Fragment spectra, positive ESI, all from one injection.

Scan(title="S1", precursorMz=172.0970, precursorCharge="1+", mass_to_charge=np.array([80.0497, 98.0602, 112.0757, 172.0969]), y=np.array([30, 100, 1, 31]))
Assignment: Likely formula C8H13NO3 ([M+H]+, ion C8H14NO3+). Class: Carboxylic acids and derivatives. tR 42 s.
Peaks: 172.0969 precursor; 98.0602 C5H8NO+ (loss of C3H6O2); 80.0497 C5H6N+ (loss of C3H8O3)

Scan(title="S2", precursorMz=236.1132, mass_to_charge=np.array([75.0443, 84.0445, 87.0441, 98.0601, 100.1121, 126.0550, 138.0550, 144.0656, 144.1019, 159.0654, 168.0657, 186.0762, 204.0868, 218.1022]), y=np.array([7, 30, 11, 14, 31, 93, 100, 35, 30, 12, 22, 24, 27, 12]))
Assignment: Likely Methyl 2-acetamido-2-deoxy-glucopyranoside, COC1OC(CO)C(O)C(O)C1NC(C)=O or a close isomer (C9H17NO6, [M+H]+). Class: Organooxygen compounds. tR 46 s.
Peaks: 218.1022 C9H16NO5+ (loss of H2O); 204.0868 C8H14NO5+ (loss of CH4O); 186.0762 C8H12NO4+ (loss of CH6O2); 168.0657 C8H10NO3+ (loss of CH8O3); 159.0654 C7H11O4+ (loss of C2H7NO2); 144.1019 C7H14NO2+ (loss of C2H4O4); 144.0656 C6H10NO3+ (loss of C3H8O3); 138.0550 C7H8NO2+ (loss of C2H10O4); 126.0550 C6H8NO2+; 100.1121 C6H14N+; 98.0601 C5H8NO+; 87.0441 C4H7O2+; 84.0445 C4H6NO+; 75.0443 C3H7O2+

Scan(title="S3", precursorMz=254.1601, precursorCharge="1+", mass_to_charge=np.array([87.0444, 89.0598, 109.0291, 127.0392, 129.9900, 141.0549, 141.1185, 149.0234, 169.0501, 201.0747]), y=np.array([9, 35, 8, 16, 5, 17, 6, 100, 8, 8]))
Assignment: Small ions: 89.0598 C4H9O2+. Possible markers: 89.0598 (polyethylene glycol unit). tR 47 s.

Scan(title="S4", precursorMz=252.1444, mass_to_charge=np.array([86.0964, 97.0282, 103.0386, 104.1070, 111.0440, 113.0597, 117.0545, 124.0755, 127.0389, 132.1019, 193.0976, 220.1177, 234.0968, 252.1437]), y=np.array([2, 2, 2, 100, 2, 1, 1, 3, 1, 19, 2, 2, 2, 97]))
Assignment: Likely formula C10H22NO6 ([M]+, ion C10H22NO6+). tR 47 s.
Candidates for C10H22NO6 [M]+, with the chance of each: C[N+](C)(C)CCOC(=O)C(O)C(O)C(O)CO (in silico): 0.20; none of these: 0.80
Peaks: 252.1437 precursor; 132.1019 C6H14NO2+; 104.1070 C5H14NO+

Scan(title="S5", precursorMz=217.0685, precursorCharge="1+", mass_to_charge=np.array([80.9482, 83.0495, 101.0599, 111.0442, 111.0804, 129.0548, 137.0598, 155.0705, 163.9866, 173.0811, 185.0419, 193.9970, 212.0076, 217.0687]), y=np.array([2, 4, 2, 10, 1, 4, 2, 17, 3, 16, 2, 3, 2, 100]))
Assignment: Ion formula probably C7H14NaO6+. A better scan would help confirm this. tR 47 s.

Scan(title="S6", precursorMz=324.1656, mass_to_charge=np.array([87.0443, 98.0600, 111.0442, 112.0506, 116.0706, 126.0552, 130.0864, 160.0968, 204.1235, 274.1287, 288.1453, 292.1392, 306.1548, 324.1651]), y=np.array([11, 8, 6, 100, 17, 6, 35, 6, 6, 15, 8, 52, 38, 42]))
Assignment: Likely formula C13H25NO8 ([M+H]+, ion C13H26NO8+). A better scan would help confirm this. tR 53 s.
Peaks: 324.1651 precursor; 306.1548 C13H24NO7+ (loss of H2O); 292.1392 C12H22NO7+ (loss of CH4O); 274.1287 C12H20NO6+ (loss of CH6O2); 204.1235 C9H18NO4+; 160.0968 C7H14NO3+; 130.0864 C6H12NO2+; 126.0552 C6H8NO2+; 116.0706 C5H10NO2+; 111.0442 C6H7O2+; 98.0600 C5H8NO+; 87.0443 C4H7O2+

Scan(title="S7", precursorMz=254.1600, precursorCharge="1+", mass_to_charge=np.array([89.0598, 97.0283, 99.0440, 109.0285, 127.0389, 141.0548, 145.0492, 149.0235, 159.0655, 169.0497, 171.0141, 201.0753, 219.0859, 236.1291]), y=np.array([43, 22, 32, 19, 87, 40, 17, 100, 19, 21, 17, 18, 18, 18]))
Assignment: Small ions: 89.0598 C4H9O2+. Possible markers: 89.0598 (polyethylene glycol unit). tR 56 s.

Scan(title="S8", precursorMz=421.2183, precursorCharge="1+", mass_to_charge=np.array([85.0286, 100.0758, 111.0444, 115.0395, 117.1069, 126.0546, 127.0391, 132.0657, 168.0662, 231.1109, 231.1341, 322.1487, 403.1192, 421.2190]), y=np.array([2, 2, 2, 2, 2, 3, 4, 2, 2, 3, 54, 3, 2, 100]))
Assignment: Candidate ion formulas, none certain: C18H33N2O9+ 0.31. Small ions: 127.0391 C6H7O3+, 126.0546 C6H8NO2+. tR 68 s.

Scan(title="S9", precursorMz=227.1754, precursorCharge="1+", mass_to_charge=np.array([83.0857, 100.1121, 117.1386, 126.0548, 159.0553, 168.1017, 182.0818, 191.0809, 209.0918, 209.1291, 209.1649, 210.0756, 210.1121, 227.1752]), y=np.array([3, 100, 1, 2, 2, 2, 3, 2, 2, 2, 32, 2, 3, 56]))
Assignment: [M+H]+ of C12H22N2O2; best candidate, uncertain: 1,8-diazacyclotetradecane-2,7-dione, O=C1CCCCC(=O)NCCCCCCN1. tR 77 s.
Candidates for C12H22N2O2 [M+H]+, with the chance of each: 1,8-diazacyclotetradecane-2,7-dione, O=C1CCCCC(=O)NCCCCCCN1: 0.63; none of these: 0.37
Peaks: 227.1752 precursor; 209.1649 C12H21N2O+ (loss of H2O); 100.1121 C6H14N+

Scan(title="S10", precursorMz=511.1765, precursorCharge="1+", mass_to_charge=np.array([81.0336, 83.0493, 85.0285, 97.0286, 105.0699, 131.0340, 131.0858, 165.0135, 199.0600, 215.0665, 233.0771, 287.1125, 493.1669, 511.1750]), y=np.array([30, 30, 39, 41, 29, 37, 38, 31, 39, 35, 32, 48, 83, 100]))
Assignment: Neutral losses: H2O to 493.1669. Small ions: 131.0858 C10H11+, 131.0340 C5H7O4+, 105.0699 C8H9+, 97.0286 C5H5O2+, 85.0285 C4H5O2+, 83.0493 C5H7O+, 81.0336 C5H5O+. tR 80 s.

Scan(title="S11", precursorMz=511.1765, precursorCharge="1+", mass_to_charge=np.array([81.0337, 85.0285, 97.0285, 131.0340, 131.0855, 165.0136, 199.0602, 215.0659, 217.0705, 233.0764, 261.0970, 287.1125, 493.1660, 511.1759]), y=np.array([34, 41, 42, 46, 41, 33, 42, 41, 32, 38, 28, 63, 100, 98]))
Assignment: Candidate ion formulas, none certain: C19H31N2O14+ 0.87. Under C19H31N2O14+: peaks explained: 493.1660 C19H29N2O13+, 287.1125 C13H19O7+, 261.0970 C11H17O7+, 233.0764 C8H13N2O6+, 217.0705 C9H13O6+, 215.0659 C8H11N2O5+, 199.0602 C9H11O5+, 165.0136 C3H5N2O6+, 131.0855 C10H11+, 131.0340 C5H7O4+, 97.0285 C5H5O2+, 85.0285 C4H5O2+, 81.0337 C5H5O+. Neutral losses: H2O to 493.1660. tR 90 s.

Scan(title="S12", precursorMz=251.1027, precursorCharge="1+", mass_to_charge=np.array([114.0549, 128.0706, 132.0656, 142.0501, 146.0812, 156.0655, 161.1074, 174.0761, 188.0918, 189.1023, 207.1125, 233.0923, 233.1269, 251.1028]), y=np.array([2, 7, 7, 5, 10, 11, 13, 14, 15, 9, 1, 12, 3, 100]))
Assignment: Ion formula C12H15N2O4+; adduct and structure open. tR 93 s.
Peaks: 251.1028 precursor; 233.0923 C12H13N2O3+ (loss of H2O); 207.1125 C11H15N2O2+ (loss of CO2); 189.1023 C11H13N2O+ (loss of CH2O3); 174.0761 C7H12NO4+ (loss of C5H3N); 161.1074 C10H13N2+ (loss of C2H2O4); 156.0655 C7H10NO3+ (loss of C5H5NO); 146.0812 C6H12NO3+; 142.0501 C6H8NO3+; 132.0656 C5H10NO3+; 128.0706 C6H10NO2+; 114.0549 C5H8NO2+

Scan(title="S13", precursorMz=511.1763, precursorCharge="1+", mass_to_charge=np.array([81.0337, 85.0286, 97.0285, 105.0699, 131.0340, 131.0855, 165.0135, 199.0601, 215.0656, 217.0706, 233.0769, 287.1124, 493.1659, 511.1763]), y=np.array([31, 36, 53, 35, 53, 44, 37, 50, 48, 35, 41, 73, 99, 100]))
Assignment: Neutral losses: H2O to 493.1659. Small ions: 131.0855 C10H11+, 131.0340 C5H7O4+, 105.0699 C8H9+, 97.0285 C5H5O2+, 85.0286 C4H5O2+, 81.0337 C5H5O+. tR 97 s.

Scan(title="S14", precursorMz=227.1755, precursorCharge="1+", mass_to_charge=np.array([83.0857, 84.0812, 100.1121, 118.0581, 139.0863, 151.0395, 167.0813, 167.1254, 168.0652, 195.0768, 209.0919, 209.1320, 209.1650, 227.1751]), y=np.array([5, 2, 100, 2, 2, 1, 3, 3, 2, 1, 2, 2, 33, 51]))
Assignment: [M+H]+ of C12H22N2O2; best candidate, uncertain: 1,8-diazacyclotetradecane-2,7-dione, O=C1CCCCC(=O)NCCCCCCN1. tR 97 s.
Candidates for C12H22N2O2 [M+H]+, with the chance of each: 1,8-diazacyclotetradecane-2,7-dione, O=C1CCCCC(=O)NCCCCCCN1: 0.62; none of these: 0.38
Peaks: 227.1751 precursor; 209.1650 C12H21N2O+ (loss of H2O); 100.1121 C6H14N+; 83.0857 C6H11+

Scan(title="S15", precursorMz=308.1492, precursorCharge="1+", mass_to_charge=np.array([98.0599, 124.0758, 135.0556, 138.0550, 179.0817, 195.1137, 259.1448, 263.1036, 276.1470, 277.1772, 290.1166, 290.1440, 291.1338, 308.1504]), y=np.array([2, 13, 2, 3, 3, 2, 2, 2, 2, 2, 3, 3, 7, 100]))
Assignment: Ion formula probably C16H22NO5+. tR 98 s.

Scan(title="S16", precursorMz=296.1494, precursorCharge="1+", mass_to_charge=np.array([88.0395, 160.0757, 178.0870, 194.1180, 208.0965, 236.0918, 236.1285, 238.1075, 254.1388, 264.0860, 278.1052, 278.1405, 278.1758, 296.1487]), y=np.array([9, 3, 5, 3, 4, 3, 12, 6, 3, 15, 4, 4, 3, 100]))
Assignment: Ion formula C15H22NO5+; adduct and structure open. A better scan would help confirm this. tR 100 s.
Peaks: 296.1487 precursor; 254.1388 C13H20NO4+ (loss of C2H2O); 238.1075 C12H16NO4+ (loss of C3H6O); 236.1285 C13H18NO3+ (loss of C2H4O2); 236.0918 C12H14NO4+ (loss of C3H8O); 208.0965 C11H14NO3+ (loss of C4H8O2); 194.1180 C11H16NO2+; 178.0870 C10H12NO2+; 160.0757 C10H10NO+; 88.0395 C3H6NO2+

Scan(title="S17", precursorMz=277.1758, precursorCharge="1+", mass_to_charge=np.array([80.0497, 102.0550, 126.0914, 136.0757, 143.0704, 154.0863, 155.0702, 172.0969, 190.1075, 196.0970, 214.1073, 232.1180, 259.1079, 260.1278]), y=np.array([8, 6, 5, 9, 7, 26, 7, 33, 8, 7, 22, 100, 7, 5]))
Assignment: Candidate ion formulas, none certain: C12H25N2O5+ 0.40. Neutral losses: C2H7N to 232.1180. Small ions: 172.0969 C8H14NO3+, 155.0702 C8H11O3+, 143.0704 C7H11O3+, 126.0914 C7H12NO+, 102.0550 C4H8NO2+. tR 100 s.

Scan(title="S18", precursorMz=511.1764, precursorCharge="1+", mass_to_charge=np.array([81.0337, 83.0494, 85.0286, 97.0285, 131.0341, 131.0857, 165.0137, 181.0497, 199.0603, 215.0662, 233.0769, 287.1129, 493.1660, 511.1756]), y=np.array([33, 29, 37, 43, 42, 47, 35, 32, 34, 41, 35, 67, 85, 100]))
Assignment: Candidate ion formulas, none certain: C19H31N2O14+ 0.86. Under C19H31N2O14+: fragment formulas: 493.1660 C19H29N2O13+, 287.1129 C13H19O7+, 233.0769 C8H13N2O6+, 215.0662 C8H11N2O5+, 199.0603 C9H11O5+, 181.0497 C9H9O4+, 165.0137 C3H5N2O6+, 131.0857 C10H11+, 131.0341 C5H7O4+, 97.0285 C5H5O2+, 85.0286 C4H5O2+, 83.0494 C5H7O+, 81.0337 C5H5O+. Neutral losses: H2O to 493.1660. tR 102 s.

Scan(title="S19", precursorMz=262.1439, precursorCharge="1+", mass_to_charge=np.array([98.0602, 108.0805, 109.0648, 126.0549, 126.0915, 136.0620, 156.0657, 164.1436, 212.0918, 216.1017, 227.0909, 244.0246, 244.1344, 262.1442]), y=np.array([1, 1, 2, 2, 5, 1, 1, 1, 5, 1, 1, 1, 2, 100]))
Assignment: Ion formula probably C15H20NO3+. tR 103 s.
Peaks: 262.1442 precursor; 216.1017 C13H14NO2+ (loss of C2H6O); 164.1436 C11H18N+ (loss of C4H2O3); 156.0657 C7H10NO3+; 126.0915 C7H12NO+; 126.0549 C6H8NO2+; 109.0648 C7H9O+; 108.0805 C7H10N+; 98.0602 C5H8NO+

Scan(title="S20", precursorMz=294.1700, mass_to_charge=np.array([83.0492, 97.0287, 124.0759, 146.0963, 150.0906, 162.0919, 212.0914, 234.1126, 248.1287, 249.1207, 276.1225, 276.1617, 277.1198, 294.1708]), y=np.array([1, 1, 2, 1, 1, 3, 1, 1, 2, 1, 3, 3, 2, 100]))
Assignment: Ion formula probably C16H24NO4+. tR 105 s.
Peaks: 294.1708 precursor; 248.1287 C14H18NO3+ (loss of C2H6O); 234.1126 C13H16NO3+ (loss of C3H8O); 212.0914 C10H14NO4+ (loss of C6H10); 162.0919 C10H12NO+; 150.0906 C9H12NO+; 146.0963 C10H12N+; 124.0759 C7H10NO+; 97.0287 C5H5O2+; 83.0492 C5H7O+

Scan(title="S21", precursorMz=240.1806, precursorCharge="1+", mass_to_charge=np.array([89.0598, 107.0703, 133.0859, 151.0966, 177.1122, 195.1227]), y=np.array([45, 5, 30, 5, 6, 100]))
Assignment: Likely 3,6,9,12-Tetraoxatetradecan-1-ol, CCOCCOCCOCCOCCO (C10H22O5, [M+NH4]+). Class: Organooxygen compounds. tR 107 s.
Candidates for C10H22O5 [M+NH4]+, with the chance of each: 3,6,9,12-Tetraoxatetradecan-1-ol, CCOCCOCCOCCOCCO: 0.73; none of these: 0.27
Peaks: 195.1227 C8H19O5+ (loss of C2H7N); 177.1122 C8H17O4+ (loss of C2H9NO); 151.0966 C6H15O4+ from *OCCOCCOCCO; 107.0703 C4H11O3+ from *OCCOCCO; 89.0598 C4H9O2+

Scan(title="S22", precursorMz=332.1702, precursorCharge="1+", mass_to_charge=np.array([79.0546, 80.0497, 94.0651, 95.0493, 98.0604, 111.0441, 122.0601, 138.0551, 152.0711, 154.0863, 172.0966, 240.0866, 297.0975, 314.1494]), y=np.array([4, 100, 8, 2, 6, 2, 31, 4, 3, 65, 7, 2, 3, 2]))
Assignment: Ion formula probably C15H26NO7+. tR 108 s.
Peaks: 172.0966 C8H14NO3+; 154.0863 C8H12NO2+; 122.0601 C7H8NO+; 98.0604 C5H8NO+; 94.0651 C6H8N+; 80.0497 C5H6N+; 79.0546 C6H7+

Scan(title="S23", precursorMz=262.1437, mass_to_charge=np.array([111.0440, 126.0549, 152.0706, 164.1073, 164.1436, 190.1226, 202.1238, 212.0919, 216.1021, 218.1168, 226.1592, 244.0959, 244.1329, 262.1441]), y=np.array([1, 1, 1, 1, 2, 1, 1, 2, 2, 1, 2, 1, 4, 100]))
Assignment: Likely formula C15H19NO3 ([M+H]+, ion C15H20NO3+). tR 109 s.
Peaks: 262.1441 precursor; 244.1329 C15H18NO2+ (loss of H2O); 218.1168 C13H16NO2+ (loss of C2H4O); 216.1021 C13H14NO2+ (loss of C2H6O); 190.1226 C12H16NO+ (loss of C3H4O2); 164.1436 C11H18N+ (loss of C4H2O3); 164.1073 C10H14NO+ (loss of C5H6O2); 152.0706 C8H10NO2+; 126.0549 C6H8NO2+; 111.0440 C6H7O2+

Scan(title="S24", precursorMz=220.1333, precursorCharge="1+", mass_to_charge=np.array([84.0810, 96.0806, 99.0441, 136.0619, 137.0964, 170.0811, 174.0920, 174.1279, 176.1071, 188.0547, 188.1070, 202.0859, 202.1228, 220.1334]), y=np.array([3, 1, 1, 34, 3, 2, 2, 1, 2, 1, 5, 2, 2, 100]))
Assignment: Ion formula probably C13H18NO2+. tR 116 s.

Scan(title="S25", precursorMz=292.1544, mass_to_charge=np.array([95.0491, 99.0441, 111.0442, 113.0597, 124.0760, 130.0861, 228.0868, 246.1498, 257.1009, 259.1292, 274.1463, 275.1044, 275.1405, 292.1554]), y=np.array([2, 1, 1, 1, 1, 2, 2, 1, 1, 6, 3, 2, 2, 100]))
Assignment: Ion formula probably C16H22NO4+. tR 118 s.
Peaks: 292.1554 precursor; 246.1498 C15H20NO2+ (loss of CH2O2); 130.0861 C6H12NO2+; 124.0760 C7H10NO+; 113.0597 C6H9O2+; 111.0442 C6H7O2+; 99.0441 C5H7O2+; 95.0491 C6H7O+

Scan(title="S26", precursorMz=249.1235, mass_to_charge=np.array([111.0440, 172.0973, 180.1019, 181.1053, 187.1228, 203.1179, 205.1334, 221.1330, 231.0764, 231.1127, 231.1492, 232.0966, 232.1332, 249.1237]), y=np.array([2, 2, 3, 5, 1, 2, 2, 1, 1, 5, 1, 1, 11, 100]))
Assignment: Ion formula probably C13H17N2O3+. tR 119 s.

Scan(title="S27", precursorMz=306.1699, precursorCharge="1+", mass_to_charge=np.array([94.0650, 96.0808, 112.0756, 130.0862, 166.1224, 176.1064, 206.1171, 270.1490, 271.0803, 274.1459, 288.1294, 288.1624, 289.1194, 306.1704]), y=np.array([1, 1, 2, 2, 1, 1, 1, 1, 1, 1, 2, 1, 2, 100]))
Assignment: Ion formula probably C17H24NO4+. tR 121 s.
Peaks: 306.1704 precursor; 270.1490 C17H20NO2+ (loss of 2 H2O); 206.1171 C12H16NO2+; 176.1064 C11H14NO+; 166.1224 C10H16NO+; 130.0862 C6H12NO2+; 112.0756 C6H10NO+; 96.0808 C6H10N+; 94.0650 C6H8N+

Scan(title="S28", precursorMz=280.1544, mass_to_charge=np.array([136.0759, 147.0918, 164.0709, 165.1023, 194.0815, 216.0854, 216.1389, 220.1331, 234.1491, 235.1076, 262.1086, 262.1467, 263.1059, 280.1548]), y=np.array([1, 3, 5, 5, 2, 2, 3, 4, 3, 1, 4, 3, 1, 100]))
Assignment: Ion formula probably C15H22NO4+. tR 122 s.
Peaks: 280.1548 precursor; 234.1491 C14H20NO2+ (loss of CH2O2); 220.1331 C13H18NO2+ (loss of C2H4O2); 216.1389 C14H18NO+ (loss of CH2O2 + H2O); 194.0815 C10H12NO3+ (loss of C5H10O); 164.0709 C9H10NO2+; 136.0759 C8H10NO+

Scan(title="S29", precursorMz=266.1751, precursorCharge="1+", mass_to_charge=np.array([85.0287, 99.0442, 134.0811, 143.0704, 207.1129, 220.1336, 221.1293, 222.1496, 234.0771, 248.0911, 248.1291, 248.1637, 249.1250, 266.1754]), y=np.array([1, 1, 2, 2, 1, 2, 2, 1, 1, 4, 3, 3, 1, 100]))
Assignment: Ion formula probably C15H24NO3+. tR 122 s.
Peaks: 266.1754 precursor; 248.1637 C15H22NO2+ (loss of H2O); 222.1496 C13H20NO2+ (loss of C2H4O); 220.1336 C13H18NO2+ (loss of C2H6O); 143.0704 C7H11O3+; 134.0811 C5H12NO3+; 99.0442 C5H7O2+; 85.0287 C4H5O2+

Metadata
Acquired on: Q Exactive
Run type: standard
Material: DOM standard
Dataset: Moorea2021 Diel PearlJam Recharge
Keywords: Coral reefs, DOM
Accession: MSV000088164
